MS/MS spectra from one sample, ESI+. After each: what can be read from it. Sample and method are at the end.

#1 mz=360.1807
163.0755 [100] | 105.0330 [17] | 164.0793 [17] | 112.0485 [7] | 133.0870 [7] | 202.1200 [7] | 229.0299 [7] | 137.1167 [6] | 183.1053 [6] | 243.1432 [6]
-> The ion is C20H26NO5+. This scan alone may not settle the call. Estimated probability 0.95. Eluted at 56 s.
Assigned peaks: m/z 105.0330 C7H5O+; m/z 163.0755 C10H11O2+ (C10H15NO3 lost)

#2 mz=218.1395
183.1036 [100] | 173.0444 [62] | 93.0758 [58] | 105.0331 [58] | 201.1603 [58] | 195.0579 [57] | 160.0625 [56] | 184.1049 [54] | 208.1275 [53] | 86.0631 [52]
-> Best ion formula, uncertain: C10H20NO4+. Much of the strong signal is not assigned to this ion. Eluted at 70 s.

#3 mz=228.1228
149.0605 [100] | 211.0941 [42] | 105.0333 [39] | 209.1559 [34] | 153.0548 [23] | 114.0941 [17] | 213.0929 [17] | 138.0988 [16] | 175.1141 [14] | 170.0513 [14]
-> Best ion formula, uncertain: C11H18NO4+. This scan alone may not settle the call. Eluted at 59 s.

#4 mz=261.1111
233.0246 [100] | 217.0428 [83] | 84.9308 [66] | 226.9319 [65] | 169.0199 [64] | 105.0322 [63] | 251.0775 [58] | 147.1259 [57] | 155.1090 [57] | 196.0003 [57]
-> Best ion formula, uncertain: C13H18NaO4+. Another ion of the same compound would help confirm this. Much of the strong signal is not assigned to this ion. Eluted at 70 s.

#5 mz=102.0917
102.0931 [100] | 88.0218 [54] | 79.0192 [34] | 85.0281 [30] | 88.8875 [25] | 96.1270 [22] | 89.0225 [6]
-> Best ion formula, uncertain: C5H12NO+. This scan alone may not settle the call. Much of the strong signal is not assigned to this ion. Eluted at 59 s.

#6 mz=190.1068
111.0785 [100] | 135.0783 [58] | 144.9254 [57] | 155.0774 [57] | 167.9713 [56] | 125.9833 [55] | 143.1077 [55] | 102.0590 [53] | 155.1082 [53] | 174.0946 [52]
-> Best ion formula, uncertain: C8H16NO4+. This scan alone may not settle the call. Much of the strong signal is not assigned to this ion. Eluted at 66 s.

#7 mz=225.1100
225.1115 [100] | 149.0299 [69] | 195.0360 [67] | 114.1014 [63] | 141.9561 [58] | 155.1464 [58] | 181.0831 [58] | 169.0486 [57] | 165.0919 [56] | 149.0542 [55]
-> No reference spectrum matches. No formula scored well. Precursor loses C4H8 to 169.0486. Eluted at 60 s.

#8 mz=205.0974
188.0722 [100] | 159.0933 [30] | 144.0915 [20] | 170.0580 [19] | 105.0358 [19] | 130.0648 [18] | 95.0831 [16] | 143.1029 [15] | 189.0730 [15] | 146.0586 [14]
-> The ion is C11H13N2O2+. Eluted at 57 s.

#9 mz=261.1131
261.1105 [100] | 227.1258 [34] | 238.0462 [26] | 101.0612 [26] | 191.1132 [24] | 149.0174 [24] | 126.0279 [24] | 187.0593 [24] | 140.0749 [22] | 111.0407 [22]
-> Best ion formula, uncertain: C13H18NaO4+. Another ion of the same compound would help confirm this. Much of the strong signal is not assigned to this ion. Eluted at 67 s.

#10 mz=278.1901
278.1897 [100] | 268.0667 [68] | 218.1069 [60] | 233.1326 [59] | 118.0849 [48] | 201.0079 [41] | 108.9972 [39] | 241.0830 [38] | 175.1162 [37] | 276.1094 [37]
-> Best ion formula, uncertain: C20H24N+. This scan alone may not settle the call. Much of the strong signal is not assigned to this ion. Eluted at 71 s.

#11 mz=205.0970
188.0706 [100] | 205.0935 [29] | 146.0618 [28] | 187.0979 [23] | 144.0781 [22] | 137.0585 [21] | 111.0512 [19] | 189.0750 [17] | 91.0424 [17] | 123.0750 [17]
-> Best ion formula, uncertain: C11H13N2O2+. Much of the strong signal is not assigned to this ion. Eluted at 54 s.

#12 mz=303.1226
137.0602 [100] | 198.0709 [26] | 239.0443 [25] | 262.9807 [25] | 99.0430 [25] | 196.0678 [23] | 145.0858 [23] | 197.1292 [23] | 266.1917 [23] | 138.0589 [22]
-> Best ion formula, uncertain: C17H19O5+. This scan alone may not settle the call. Much of the strong signal is not assigned to this ion. Eluted at 76 s.

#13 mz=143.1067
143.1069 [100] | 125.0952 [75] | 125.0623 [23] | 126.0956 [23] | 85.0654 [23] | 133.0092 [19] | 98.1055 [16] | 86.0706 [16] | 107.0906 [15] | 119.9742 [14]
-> The ion is C8H15O2+. This scan alone may not settle the call. Eluted at 57 s.

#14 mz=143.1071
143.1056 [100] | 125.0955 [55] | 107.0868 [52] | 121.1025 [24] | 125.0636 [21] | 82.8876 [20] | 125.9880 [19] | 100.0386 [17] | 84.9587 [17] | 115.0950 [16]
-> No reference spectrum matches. No formula scored well. Precursor loses H2O to 125.0955, 2 H2O to 107.0868. Eluted at 50 s.

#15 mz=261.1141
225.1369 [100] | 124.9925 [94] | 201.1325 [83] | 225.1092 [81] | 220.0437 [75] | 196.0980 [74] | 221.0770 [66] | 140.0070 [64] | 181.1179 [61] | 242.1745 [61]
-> Best ion formula, uncertain: C13H18NaO4+. Another ion of the same compound would help confirm this. Much of the strong signal is not assigned to this ion. Eluted at 61 s.

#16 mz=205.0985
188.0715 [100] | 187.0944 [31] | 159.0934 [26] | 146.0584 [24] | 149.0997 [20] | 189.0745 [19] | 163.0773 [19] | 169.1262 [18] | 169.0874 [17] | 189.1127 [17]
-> C11H13N2O2+; most likely C11H12N2O2 as [M+H]+. No structure assigned. Much of the strong signal is not assigned to this ion. Eluted at 58 s.

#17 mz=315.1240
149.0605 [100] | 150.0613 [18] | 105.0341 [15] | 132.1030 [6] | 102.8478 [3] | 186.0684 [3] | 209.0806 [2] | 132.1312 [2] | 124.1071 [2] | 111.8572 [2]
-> [M+H]+ of C18H18O5; best candidate, uncertain: Diethylene glycol dibenzoate, O=C(OCCOCCOC(=O)c1ccccc1)c1ccccc1. Another ion of the same compound would help confirm this. Estimated probability 0.55. Eluted at 80 s.
Assigned peaks: m/z 105.0341 C7H5O+; m/z 149.0605 C9H9O2+ (C9H10O3 lost)

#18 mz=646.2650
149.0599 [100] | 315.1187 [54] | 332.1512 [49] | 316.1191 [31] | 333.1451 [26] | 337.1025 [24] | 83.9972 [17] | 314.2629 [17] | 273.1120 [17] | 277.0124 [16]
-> [2M+NH4]+ of C18H18O5, probably Diethylene glycol dibenzoate, O=C(OCCOCCOC(=O)c1ccccc1)c1ccccc1. Another ion of the same compound would help confirm this. Estimated probability 0.74. Eluted at 81 s.
Assigned peaks: m/z 149.0599 C9H9O2+ (piece *CCOC(=O)c1ccccc1); m/z 273.1120 C16H17O4+; m/z 315.1187 C25H15+; m/z 316.1191 C17H18NO5+; m/z 332.1512 C18H22NO5+

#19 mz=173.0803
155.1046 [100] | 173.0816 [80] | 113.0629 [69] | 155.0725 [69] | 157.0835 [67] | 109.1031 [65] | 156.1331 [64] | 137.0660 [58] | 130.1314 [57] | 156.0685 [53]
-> Best ion formula, uncertain: C8H13O4+. This scan alone may not settle the call. Much of the strong signal is not assigned to this ion. Eluted at 77 s.

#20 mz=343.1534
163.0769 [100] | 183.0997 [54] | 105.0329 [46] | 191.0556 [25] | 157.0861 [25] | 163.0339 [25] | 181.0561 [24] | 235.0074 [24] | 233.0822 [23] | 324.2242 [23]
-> The ion is C20H23O5+. This scan alone may not settle the call. Much of the strong signal is not assigned to this ion. Eluted at 52 s.

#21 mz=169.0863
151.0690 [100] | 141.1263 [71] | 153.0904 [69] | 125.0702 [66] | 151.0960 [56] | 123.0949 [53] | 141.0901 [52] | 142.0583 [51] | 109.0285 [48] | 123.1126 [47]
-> The ion is C9H13O3+. This scan alone may not settle the call. Much of the strong signal is not assigned to this ion. Eluted at 78 s.

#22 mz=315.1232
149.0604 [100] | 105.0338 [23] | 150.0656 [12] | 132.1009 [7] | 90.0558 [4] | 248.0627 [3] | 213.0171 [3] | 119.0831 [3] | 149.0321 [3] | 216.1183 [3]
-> [M+H]+ of C18H18O5; best candidate, uncertain: Diethylene glycol dibenzoate, O=C(OCCOCCOC(=O)c1ccccc1)c1ccccc1. Another ion of the same compound would help confirm this. Estimated probability 0.54. Eluted at 82 s.
Assigned peaks: m/z 105.0338 C7H5O+; m/z 149.0604 C9H9O2+ (C9H10O3 lost)

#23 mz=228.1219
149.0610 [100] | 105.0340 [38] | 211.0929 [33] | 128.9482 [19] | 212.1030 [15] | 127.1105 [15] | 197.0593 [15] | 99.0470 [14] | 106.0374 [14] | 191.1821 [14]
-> The ion is C11H18NO4+. This scan alone may not settle the call. Eluted at 79 s.

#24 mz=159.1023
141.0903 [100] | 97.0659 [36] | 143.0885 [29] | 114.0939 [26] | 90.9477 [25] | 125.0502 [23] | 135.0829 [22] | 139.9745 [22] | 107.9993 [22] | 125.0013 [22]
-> Best ion formula, uncertain: C8H15O3+. Much of the strong signal is not assigned to this ion. Eluted at 83 s.

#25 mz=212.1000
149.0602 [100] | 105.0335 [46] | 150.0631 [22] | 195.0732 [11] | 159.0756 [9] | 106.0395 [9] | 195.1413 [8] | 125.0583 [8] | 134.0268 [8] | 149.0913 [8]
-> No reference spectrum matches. No formula scored well. Precursor loses NH3 to 195.0732. Eluted at 64 s.

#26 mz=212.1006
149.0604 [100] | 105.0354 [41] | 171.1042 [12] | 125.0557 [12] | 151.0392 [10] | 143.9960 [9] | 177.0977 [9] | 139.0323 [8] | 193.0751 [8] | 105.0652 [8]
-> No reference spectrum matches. No formula scored well. Small ions: 105.0652 C3H9N2O2+. Eluted at 66 s.

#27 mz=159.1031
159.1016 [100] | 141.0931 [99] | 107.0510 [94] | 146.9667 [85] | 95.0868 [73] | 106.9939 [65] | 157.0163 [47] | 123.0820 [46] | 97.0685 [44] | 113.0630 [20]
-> Best ion formula, uncertain: C8H15O3+. Estimated probability 0.85. Eluted at 81 s.
Possible structures for C8H14O3 [M+H]+ (probability): 0.10 5-[(1S)-1-hydroxypropyl]-3-methyloxolan-2-one, CCC(O)C1CC(C)C(=O)O1; 0.08 3-(oxan-4-yl)propanoic acid, O=C(O)CCC1CCOCC1; 0.08 4-hydroxy-4-propan-2-yloxan-2-one, CC(C)C1(O)CCOC(=O)C1; 0.05 3-[(1R)-1-hydroxyethyl]-4,4-dimethyloxolan-2-one, CC(O)C1C(=O)OCC1(C)C; 0.69 something else
Assigned peaks: m/z 95.0868 C7H11+ (CH2O2 + H2O lost); m/z 107.0510 C7H7O+ (CH8O2 lost); m/z 123.0820 C8H11O+ (2 H2O lost); m/z 141.0931 C8H13O2+ (H2O lost); m/z 159.1016 C8H15O3+ (precursor)

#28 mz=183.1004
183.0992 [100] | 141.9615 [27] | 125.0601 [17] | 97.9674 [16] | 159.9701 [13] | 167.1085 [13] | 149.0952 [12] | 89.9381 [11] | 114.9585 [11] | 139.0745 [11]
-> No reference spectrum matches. No formula scored well. Eluted at 53 s.

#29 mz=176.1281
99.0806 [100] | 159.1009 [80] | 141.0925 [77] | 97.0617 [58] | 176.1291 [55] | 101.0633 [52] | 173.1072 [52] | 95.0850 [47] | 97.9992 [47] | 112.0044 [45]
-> Best ion formula, uncertain: C8H18NO3+. Eluted at 76 s.

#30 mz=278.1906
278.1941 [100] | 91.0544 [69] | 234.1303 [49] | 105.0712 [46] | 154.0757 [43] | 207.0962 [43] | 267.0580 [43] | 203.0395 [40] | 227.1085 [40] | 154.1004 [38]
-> Best ion formula, uncertain: C20H24N+. This scan alone may not settle the call. Much of the strong signal is not assigned to this ion. Eluted at 78 s.

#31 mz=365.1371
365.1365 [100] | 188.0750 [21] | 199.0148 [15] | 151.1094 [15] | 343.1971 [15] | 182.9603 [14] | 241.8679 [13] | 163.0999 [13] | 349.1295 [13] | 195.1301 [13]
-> Best ion formula, uncertain: C20H22NaO5+. Another ion of the same compound would help confirm this. Eluted at 70 s.

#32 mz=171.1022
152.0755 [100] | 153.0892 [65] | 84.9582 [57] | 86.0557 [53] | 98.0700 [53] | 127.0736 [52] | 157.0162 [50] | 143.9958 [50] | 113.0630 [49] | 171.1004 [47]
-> The ion is C9H15O3+. This scan alone may not settle the call. Much of the strong signal is not assigned to this ion. Eluted at 68 s.

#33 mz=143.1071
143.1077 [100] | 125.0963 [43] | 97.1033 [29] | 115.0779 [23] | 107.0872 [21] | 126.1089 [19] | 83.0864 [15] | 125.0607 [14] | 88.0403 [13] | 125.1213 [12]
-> C8H15O2+; most likely C8H14O2 as [M+H]+. No structure assigned. Estimated probability 0.84. Eluted at 52 s.
Possible structures for C8H14O2 [M+H]+ (probability): 0.14 gamma-Octanolactone, CCCCC1CCC(=O)O1; 0.08 CCCC1CCCC(=O)O1; 0.05 4,7-dimethyloxepan-2-one, CC1CCC(C)OC(=O)C1; 0.73 something else
Assigned peaks: m/z 83.0864 C6H11+ (C2H4O2 lost); m/z 97.1033 C7H13+ (CH2O2 lost); m/z 107.0872 C8H11+ (2 H2O lost); m/z 115.0779 C6H11O2+ (C2H4 lost); m/z 125.0963 C8H13O+ (H2O lost); m/z 143.1077 C8H15O2+ (precursor)

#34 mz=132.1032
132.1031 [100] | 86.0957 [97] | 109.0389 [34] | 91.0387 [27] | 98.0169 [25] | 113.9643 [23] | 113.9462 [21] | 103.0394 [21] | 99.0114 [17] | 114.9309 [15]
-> C6H14NO2+; most likely C6H13NO2 as [M+H]+. No structure assigned. Eluted at 83 s.

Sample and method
Sample origin: Homo sapiens
Acquired on: maXis
Preparation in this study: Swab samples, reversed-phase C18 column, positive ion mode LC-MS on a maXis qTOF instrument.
Method: C18 column, positive mode, maXis
Material: swab, eye
Title: Surferbiome Morocco
